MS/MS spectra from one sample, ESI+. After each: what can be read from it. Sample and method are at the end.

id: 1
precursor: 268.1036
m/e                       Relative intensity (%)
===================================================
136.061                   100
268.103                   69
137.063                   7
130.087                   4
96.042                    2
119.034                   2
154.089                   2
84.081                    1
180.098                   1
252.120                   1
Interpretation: Neutral losses: C5H8O4 to 136.061. Likely Adenosine, Nc1ncnc2c1ncn2C1OC(CO)C(O)C1O (C10H13N5O4, [M+H]+). Likely class: Purine nucleosides. Estimated probability 0.72. Observed at 46 s.
Structure candidates for C10H13N5O4 [M+H]+, most likely first: Adenosine, Nc1ncnc2c1ncn2C1OC(CO)C(O)C1O, p=0.72; not listed, p=0.28

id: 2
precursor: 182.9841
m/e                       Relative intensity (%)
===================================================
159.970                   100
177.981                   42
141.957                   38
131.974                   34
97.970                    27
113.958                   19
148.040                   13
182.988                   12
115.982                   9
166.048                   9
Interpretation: Reads as inorganic or metal-containing ion. Estimated probability 0.80. Observed at 47 s.

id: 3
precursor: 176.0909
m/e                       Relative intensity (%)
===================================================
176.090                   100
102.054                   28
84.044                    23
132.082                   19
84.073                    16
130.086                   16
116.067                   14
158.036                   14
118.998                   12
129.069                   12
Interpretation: Neutral losses: CH2O2 to 130.086. Best ion formula, uncertain: C7H14NO4+. Observed at 26 s.

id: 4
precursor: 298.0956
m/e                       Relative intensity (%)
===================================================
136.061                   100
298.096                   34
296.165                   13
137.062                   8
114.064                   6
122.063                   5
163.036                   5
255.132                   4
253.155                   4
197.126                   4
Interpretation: Tentatively 5'-methylthioadenosine, CSCC1OC(n2cnc3c(N)ncnc32)C(O)C1O (C11H15N5O3S, [M+H]+). A better scan would help confirm this. Estimated probability 0.61. Observed at 83 s.
Structure candidates for C11H15N5O3S [M+H]+, most likely first: 5'-methylthioadenosine, CSCC1OC(n2cnc3c(N)ncnc32)C(O)C1O, p=0.61; not listed, p=0.39

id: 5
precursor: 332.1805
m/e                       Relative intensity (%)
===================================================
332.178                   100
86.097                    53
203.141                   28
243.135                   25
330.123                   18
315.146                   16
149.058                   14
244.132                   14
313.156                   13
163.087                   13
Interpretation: No confident formula. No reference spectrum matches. Observed at 81 s.

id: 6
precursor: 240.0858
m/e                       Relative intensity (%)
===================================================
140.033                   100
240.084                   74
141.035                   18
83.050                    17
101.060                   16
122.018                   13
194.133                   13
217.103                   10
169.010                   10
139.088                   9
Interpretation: Small ions: 140.033 C6H6NO3+. Ranked ion formulas (unconfirmed): C11H14NO5+, score 0.09. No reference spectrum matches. Observed at 45 s.

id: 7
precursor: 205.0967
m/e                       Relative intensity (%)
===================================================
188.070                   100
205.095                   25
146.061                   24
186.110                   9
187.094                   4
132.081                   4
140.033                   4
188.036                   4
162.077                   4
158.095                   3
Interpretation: Neutral losses: NH3 to 188.070. Likely Tryptophan, NC(Cc1c[nH]c2ccccc12)C(=O)O (C11H12N2O2, [M+H]+). A better scan would help confirm this. Estimated probability 0.87. Observed at 77 s.
Structure candidates for C11H12N2O2 [M+H]+, most likely first: Tryptophan, NC(Cc1c[nH]c2ccccc12)C(=O)O, p=0.87; not listed, p=0.13

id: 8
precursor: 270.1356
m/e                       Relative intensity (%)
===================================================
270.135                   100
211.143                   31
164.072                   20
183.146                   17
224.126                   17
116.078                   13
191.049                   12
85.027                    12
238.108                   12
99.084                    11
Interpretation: Neutral losses: CH4O to 238.108. No confident formula. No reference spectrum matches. Observed at 80 s.

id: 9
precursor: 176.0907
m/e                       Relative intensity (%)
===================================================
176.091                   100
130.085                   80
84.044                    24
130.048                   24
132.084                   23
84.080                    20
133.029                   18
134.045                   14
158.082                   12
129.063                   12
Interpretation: Neutral losses: CH2O2 to 130.085, C2H6O to 130.048. Likely formula C7H13NO4 ([M+H]+, ion C7H14NO4+). Likely class: Carboxylic acids and derivatives. Estimated probability 0.72. Observed at 25 s.

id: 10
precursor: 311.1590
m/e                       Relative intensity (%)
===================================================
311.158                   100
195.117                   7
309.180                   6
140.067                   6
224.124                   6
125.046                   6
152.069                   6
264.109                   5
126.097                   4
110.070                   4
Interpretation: Best ion formula, uncertain: C15H23N2O5+. This spectrum alone may not be enough to confirm it. Observed at 82 s.

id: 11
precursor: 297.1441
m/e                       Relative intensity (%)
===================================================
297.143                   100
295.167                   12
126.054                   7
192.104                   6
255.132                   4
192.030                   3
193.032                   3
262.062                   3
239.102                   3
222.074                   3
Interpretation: Neutral losses: C2H2O to 255.132. Best ion formula, uncertain: C14H21N2O5+. This spectrum alone may not be enough to confirm it. Observed at 76 s.

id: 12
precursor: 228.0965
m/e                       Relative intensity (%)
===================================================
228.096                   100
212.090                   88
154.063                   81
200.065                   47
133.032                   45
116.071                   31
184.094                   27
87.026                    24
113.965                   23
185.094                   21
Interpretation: Neutral losses: C2H4 to 200.065. Small ions: 116.071 C5H10NO2+. No confident formula. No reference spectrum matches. Observed at 74 s.

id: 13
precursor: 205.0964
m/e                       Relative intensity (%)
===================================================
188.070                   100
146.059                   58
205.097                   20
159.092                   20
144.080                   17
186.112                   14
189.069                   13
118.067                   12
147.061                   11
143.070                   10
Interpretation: Neutral losses: NH3 to 188.070. Tentatively Tryptophan, NC(Cc1c[nH]c2ccccc12)C(=O)O (C11H12N2O2, [M+H]+). Likely class: Indoles and derivatives. Estimated probability 0.57. Observed at 76 s.
Structure candidates for C11H12N2O2 [M+H]+, most likely first: Tryptophan, NC(Cc1c[nH]c2ccccc12)C(=O)O, p=0.57; not listed, p=0.43

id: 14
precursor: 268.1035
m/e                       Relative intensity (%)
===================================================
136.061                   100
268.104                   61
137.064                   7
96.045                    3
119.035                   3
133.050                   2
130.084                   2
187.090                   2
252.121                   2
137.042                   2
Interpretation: Neutral losses: C5H8O4 to 136.061. Likely Adenosine, Nc1ncnc2c1ncn2C1OC(CO)C(O)C1O (C10H13N5O4, [M+H]+). Likely class: Purine nucleosides. Estimated probability 0.70. Observed at 45 s.
Structure candidates for C10H13N5O4 [M+H]+, most likely first: Adenosine, Nc1ncnc2c1ncn2C1OC(CO)C(O)C1O, p=0.70; not listed, p=0.30

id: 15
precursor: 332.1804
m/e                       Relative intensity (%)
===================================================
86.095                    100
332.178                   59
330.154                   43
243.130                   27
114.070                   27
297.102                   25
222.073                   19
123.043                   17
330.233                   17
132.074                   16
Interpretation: Small ions: 123.043 C7H7O2+. No confident formula. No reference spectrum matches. Observed at 78 s.

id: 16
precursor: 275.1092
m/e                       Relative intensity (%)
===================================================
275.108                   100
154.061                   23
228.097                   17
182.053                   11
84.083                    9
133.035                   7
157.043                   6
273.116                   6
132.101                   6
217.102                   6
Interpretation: Small ions: 132.101 C6H14NO2+. No confident formula. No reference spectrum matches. Observed at 77 s.

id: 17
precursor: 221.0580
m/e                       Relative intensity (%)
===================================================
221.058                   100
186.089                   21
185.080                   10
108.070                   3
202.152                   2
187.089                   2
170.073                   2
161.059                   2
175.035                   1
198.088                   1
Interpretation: Neutral losses: HCl to 185.080. Best ion formula, uncertain: C10H10ClN4+. This spectrum alone may not be enough to confirm it. Estimated probability 0.75. Observed at 80 s.
Structure candidates for C10H9ClN4 [M+H]+, most likely first: 4-N-(6-chloropyridazin-3-yl)benzene-1,4-diamine, Nc1ccc(Nc2ccc(Cl)nn2)cc1, p=0.05; Nc1ccc(Nc2nccc(Cl)n2)cc1 (in silico), p=0.05; not listed, p=0.90

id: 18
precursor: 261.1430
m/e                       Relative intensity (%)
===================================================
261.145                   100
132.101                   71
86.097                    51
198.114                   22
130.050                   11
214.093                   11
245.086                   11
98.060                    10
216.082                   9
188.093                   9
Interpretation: Neutral losses: C5H7NO3 to 132.101. The ion is C11H21N2O5+. A better scan would help confirm this. Observed at 80 s.

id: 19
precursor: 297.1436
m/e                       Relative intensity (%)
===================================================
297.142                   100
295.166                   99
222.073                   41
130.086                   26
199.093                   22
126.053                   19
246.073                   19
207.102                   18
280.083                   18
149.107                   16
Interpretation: Small ions: 149.107 C9H13N2+, 130.086 C6H12NO2+. No confident formula. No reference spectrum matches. Observed at 79 s.

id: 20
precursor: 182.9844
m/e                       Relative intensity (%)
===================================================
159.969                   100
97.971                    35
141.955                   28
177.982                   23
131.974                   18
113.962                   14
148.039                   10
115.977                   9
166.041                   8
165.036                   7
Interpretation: Reads as inorganic or metal-containing ion. Estimated probability 0.80. Observed at 41 s.

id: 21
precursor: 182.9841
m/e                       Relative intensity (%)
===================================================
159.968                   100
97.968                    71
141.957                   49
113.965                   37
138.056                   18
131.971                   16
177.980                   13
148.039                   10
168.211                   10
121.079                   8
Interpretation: Reads as inorganic or metal-containing ion. Estimated probability 0.80. Observed at 43 s.

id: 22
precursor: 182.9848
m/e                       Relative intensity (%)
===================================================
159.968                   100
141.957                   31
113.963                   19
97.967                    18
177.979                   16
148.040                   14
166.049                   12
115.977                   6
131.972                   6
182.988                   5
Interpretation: Reads as inorganic or metal-containing ion. Estimated probability 0.80. Observed at 48 s.

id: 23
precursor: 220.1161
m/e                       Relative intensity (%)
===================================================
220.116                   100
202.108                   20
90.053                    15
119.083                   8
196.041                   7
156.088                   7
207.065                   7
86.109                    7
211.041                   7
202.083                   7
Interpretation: No confident formula. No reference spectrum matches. Observed at 73 s.

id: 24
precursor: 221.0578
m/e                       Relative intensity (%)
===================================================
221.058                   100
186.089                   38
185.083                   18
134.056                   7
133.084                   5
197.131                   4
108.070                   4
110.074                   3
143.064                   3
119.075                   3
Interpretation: Best ion formula, uncertain: C10H10ClN4+. This spectrum alone may not be enough to confirm it. Estimated probability 0.73. Observed at 79 s.
Structure candidates for C10H9ClN4 [M+H]+, most likely first: 4-N-(6-chloropyridazin-3-yl)benzene-1,4-diamine, Nc1ccc(Nc2ccc(Cl)nn2)cc1, p=0.05; Nc1ccc(Nc2nccc(Cl)n2)cc1 (in silico), p=0.05; not listed, p=0.90

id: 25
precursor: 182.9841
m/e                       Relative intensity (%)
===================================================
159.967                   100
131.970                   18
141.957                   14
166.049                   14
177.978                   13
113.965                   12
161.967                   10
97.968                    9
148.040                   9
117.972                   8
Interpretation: Reads as inorganic or metal-containing ion. Estimated probability 0.80. Observed at 45 s.

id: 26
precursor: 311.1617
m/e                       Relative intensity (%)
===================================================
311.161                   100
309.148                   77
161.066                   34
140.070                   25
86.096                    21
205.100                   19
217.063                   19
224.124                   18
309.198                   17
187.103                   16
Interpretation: Small ions: 86.096 C5H12N+. Commonly read as 86.096 (leucine or isoleucine immonium), though other structures fit. No confident formula. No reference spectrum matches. Observed at 75 s.

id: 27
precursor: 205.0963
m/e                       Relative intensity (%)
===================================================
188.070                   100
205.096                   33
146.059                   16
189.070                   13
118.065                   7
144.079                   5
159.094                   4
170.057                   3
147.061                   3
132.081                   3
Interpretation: Neutral losses: NH3 to 188.070. Likely Tryptophan, NC(Cc1c[nH]c2ccccc12)C(=O)O (C11H12N2O2, [M+H]+). Likely class: Indoles and derivatives. A better scan would help confirm this. Estimated probability 0.87. Observed at 79 s.
Structure candidates for C11H12N2O2 [M+H]+, most likely first: Tryptophan, NC(Cc1c[nH]c2ccccc12)C(=O)O, p=0.87; not listed, p=0.13

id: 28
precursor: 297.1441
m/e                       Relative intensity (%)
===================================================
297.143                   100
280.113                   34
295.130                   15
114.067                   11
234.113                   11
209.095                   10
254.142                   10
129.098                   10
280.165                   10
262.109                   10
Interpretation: No confident formula. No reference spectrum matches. Observed at 71 s.

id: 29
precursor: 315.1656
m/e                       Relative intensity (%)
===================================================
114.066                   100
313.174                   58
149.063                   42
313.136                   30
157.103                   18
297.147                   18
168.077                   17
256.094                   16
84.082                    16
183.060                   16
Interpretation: Small ions: 114.066 C4H8N3O+. No confident formula. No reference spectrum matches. Observed at 74 s.

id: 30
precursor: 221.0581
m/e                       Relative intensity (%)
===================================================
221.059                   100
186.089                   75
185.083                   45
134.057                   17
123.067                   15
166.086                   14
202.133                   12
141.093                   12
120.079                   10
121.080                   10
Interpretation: Best ion formula, uncertain: C10H10ClN4+. This spectrum alone may not be enough to confirm it. Observed at 77 s.

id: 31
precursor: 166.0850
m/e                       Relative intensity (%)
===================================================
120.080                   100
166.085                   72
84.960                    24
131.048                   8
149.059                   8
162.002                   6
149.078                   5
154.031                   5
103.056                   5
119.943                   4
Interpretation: Neutral losses: CH2O2 to 120.080. Small ions: 120.080 C8H10N+. Commonly read as 120.080 (phenylalanine immonium), though other structures fit. No confident formula. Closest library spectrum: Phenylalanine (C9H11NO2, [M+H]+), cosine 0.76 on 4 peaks; too weak to name it. Observed at 42 s.

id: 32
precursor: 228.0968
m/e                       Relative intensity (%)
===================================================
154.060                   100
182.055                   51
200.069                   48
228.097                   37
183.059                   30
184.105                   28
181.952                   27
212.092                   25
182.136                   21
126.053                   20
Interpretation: Neutral losses: C2H6O to 182.055. Small ions: 154.060 C6H8N3O2+. No confident formula. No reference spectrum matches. Observed at 76 s.

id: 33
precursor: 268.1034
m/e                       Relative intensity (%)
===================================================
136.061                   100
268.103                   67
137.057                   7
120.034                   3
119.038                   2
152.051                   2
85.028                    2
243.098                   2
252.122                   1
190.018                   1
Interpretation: Neutral losses: C5H8O4 to 136.061. Likely Adenosine, Nc1ncnc2c1ncn2C1OC(CO)C(O)C1O (C10H13N5O4, [M+H]+). A better scan would help confirm this. Estimated probability 0.70. Observed at 48 s.
Structure candidates for C10H13N5O4 [M+H]+, most likely first: Adenosine, Nc1ncnc2c1ncn2C1OC(CO)C(O)C1O, p=0.70; not listed, p=0.30

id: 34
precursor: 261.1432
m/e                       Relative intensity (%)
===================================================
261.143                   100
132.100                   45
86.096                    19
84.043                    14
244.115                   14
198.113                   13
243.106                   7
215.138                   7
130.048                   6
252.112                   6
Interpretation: Neutral losses: CH2O2 to 215.138, C5H7NO3 to 132.100. The ion is C11H21N2O5+. Observed at 81 s.

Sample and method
Species: Mus musculus
Acquired on: Bruker impact HD (Q-TOF)
Preparation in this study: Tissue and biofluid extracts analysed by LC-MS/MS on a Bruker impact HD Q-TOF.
Run details: time: embryonic day 17.5; treatment: saline (vehicle control); material: feces
Study: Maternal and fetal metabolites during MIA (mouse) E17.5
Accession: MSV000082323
